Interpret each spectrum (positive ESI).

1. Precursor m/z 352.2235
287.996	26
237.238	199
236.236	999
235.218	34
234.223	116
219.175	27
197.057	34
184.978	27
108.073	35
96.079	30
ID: Ranked ion formulas (unconfirmed): C18H30N3O4+, score 0.45. Eluted at 5.3 min.

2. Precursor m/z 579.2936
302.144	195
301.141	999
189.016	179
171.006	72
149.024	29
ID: Tentative composition C32H44NaO8+. A better scan would help confirm this. (p = 0.88). Eluted at 6.2 min.

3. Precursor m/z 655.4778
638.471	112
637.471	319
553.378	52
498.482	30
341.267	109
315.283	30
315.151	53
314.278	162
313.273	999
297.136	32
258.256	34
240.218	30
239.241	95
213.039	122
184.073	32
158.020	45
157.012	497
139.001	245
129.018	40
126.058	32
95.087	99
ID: Ranked ion formulas (unconfirmed): C34H69N2NaO6P+, score 0.40. Eluted at 9.8 min.

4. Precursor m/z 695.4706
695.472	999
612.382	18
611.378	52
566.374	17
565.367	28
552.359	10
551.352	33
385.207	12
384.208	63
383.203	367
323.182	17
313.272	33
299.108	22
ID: Ranked ion formulas (unconfirmed): C39H67O10+, score 0.22; C46H63O5+, score 0.12. Eluted at 9.9 min.

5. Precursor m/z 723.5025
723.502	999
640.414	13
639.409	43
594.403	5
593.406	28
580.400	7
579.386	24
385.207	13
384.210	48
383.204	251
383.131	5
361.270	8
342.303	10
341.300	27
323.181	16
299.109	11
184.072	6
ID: Ranked ion formulas (unconfirmed): C41H71O10+, score 0.24. Eluted at 10.2 min.

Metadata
Species: Homo sapiens
Instrument: maXis
This injection: material: plasma
Project: S aureus infection biomarkers
MassIVE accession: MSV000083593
